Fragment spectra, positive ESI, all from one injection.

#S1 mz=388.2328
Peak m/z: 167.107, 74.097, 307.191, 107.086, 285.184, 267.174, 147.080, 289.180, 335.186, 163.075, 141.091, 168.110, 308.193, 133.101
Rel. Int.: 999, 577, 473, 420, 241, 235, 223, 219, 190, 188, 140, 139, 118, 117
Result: Best ion formula, uncertain: C19H34NO7+. Confidence 0.79. tR 4.3 min.
Peak assignments: 107.086: C8H11+; 141.091: C8H13O2+; 147.080: C10H11O+; 163.075: C10H11O2+; 167.107: C10H15O2+; 289.180: C18H25O3+ loss of CH9NO4; 307.191: C18H27O4+ loss of CH7NO3; 335.186: C19H27O5+ loss of 2 H2O + NH3

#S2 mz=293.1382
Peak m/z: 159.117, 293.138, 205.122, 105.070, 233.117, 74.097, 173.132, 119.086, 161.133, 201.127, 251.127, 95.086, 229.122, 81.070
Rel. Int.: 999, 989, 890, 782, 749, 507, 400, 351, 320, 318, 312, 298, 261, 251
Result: Ion C16H21O5+, likely [M+H]+ of C16H20O5; structure open. Confidence 0.79. tR 4.3 min.
Peak assignments: 81.070: C6H9+; 95.086: C7H11+; 105.070: C8H9+; 119.086: C9H11+; 161.133: C12H17+; 201.127: C14H17O+ loss of C2H4O4; 205.122: C13H17O2+ loss of C3H4O3; 229.122: C15H17O2+ loss of CH2O2 + H2O; 233.117: C14H17O3+ loss of C2H4O2; 293.138: precursor

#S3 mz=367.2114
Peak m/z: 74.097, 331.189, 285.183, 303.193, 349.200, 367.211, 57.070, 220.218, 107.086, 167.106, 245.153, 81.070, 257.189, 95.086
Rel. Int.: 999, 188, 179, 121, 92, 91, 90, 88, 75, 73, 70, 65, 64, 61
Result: Ion C20H31O6+, likely [M+H]+ of C20H30O6; structure open. Much of the strong signal is not assigned to this ion. tR 4.3 min.

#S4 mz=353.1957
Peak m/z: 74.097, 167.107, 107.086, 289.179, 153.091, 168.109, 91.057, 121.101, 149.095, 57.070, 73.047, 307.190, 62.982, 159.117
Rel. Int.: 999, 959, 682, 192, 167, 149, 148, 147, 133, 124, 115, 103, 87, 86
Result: Best ion formula, uncertain: C19H29O6+. Confidence 0.59. tR 4.3 min.
Peak assignments: 57.070: C4H9+; 107.086: C8H11+; 149.095: C10H13O+; 153.091: C9H13O2+; 167.107: C10H15O2+; 307.190: C18H27O4+ loss of CH2O2

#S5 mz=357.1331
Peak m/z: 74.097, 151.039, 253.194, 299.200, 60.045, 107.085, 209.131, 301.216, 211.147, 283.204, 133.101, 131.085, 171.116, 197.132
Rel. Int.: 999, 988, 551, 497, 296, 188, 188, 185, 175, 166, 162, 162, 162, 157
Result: Ion C20H21O6+, likely [M+H]+ of C20H20O6; structure open. tR 4.3 min.

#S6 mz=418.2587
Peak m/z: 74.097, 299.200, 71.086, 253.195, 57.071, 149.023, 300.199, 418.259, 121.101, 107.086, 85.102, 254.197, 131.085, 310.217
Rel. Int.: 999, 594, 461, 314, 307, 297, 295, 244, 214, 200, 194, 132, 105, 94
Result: Best ion formula, uncertain: C24H36NO5+. Confidence 0.77. tR 4.4 min.
Peak assignments: 57.071: C4H9+; 71.086: C5H11+; 74.097: C4H12N+; 85.102: C6H13+; 107.086: C8H11+; 149.023: C8H5O3+; 253.195: C19H25+; 299.200: C20H27O2+; 310.217: C21H28NO+; 418.259: precursor

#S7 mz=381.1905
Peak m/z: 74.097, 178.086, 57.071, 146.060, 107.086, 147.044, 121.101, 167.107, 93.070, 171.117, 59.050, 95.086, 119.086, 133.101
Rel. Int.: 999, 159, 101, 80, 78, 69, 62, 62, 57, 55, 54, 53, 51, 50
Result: Ion C20H29O7+, likely [M+H]+ of C20H28O7; structure open. Much of the strong signal is not assigned to this ion. tR 4.4 min.

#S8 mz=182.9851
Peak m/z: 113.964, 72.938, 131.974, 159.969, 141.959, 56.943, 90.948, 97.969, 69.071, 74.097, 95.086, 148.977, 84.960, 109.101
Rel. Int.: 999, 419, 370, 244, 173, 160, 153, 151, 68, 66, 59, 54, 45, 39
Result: Reads as inorganic or metal-containing ion. Confidence 0.80. tR 4.4 min.

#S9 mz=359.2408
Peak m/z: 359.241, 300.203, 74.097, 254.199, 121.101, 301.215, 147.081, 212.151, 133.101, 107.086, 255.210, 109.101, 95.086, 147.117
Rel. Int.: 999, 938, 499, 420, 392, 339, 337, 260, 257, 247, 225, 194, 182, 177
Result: Best ion formula, uncertain: C22H32NO3+. The selected precursor is its M+1 isotope peak. Confidence 0.86. tR 4.4 min.

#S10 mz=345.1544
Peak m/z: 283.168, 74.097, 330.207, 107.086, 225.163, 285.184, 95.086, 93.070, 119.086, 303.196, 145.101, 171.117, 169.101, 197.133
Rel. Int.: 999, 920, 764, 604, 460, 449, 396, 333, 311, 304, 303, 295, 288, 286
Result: Best ion formula, uncertain: C16H25O8+. This scan alone may not settle the call. Confidence 0.77. tR 4.3 min.
Peak assignments: 93.070: C7H9+; 95.086: C7H11+; 107.086: C8H11+; 119.086: C9H11+; 169.101: C13H13+; 197.133: C15H17+

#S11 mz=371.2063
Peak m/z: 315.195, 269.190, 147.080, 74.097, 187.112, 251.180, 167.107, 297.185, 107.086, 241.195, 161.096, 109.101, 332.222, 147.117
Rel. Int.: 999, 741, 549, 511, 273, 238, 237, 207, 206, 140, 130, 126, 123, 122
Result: Best ion formula, uncertain: C19H31O7+. This ion alone may not settle the call. Much of the strong signal is not assigned to this ion. tR 4.4 min.

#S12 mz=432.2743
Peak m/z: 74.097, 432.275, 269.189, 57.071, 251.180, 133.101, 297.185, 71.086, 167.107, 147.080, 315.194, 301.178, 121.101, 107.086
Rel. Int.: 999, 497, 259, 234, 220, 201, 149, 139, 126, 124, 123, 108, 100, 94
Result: Best ion formula, uncertain: C25H38NO5+. Confidence 0.61. tR 4.4 min.
Peak assignments: 57.071: C4H9+; 71.086: C5H11+; 74.097: C4H12N+; 107.086: C8H11+; 147.080: C10H11O+; 167.107: C10H15O2+; 251.180: C19H23+; 269.189: C19H25O+; 297.185: C20H25O2+; 432.275: precursor

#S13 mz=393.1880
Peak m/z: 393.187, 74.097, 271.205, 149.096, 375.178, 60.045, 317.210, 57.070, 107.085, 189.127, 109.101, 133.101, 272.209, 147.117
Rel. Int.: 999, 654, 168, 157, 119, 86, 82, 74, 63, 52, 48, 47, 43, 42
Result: Best ion formula, uncertain: C19H30NaO7+. This ion alone may not settle the call. tR 4.3 min.

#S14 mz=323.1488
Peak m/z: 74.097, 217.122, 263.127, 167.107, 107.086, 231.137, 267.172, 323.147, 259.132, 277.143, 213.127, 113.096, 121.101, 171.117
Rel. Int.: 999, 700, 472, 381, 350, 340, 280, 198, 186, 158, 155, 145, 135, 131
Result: Ion C17H23O6+, likely [M+H]+ of C17H22O6; structure open. Confidence 0.93. tR 4.3 min.
Peak assignments: 107.086: C8H11+; 113.096: C7H13O+; 167.107: C10H15O2+; 213.127: C15H17O+; 217.122: C14H17O2+; 231.137: C15H19O2+ loss of C2H4O4; 259.132: C16H19O3+ loss of CH2O2 + H2O; 263.127: C15H19O4+ loss of C2H4O2; 277.143: C16H21O4+ loss of CH2O2; 323.147: precursor

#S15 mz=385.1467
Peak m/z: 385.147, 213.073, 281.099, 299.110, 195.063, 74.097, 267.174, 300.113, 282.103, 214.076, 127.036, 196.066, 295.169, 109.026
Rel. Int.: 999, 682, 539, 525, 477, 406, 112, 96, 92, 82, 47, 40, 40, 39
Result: [M+Na]+ of C16H26O9, probably CC(O)CC(=O)OC(C)CC(=O)OC(C)CC(=O)OC(C)CC(=O)O. Likely class: Carboxylic acids and derivatives. Confidence 0.75. tR 4.3 min.
Peak assignments: 109.026: C4H6NaO2+; 127.036: C4H8NaO3+; 195.063: C8H12NaO4+; 213.073: C8H14NaO5+; 281.099: C12H18NaO6+; 299.110: C12H20NaO7+ loss of C4H6O2; 385.147: precursor
Chance of each structure for C16H26O9 [M+Na]+: CC(O)CC(=O)OC(C)CC(=O)OC(C)CC(=O)OC(C)CC(=O)O 0.75; other 0.25

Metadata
Source given for the study: environmental samples
MS platform: Q Exactive HF
Preparation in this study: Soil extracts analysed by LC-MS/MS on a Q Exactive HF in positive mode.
Method: positive mode LC-MS/MS, Q Exactive HF
Setting: forest
Material: forest soil
Data set: Tuebingen Forest Soil Meta-Metabolome
Accession: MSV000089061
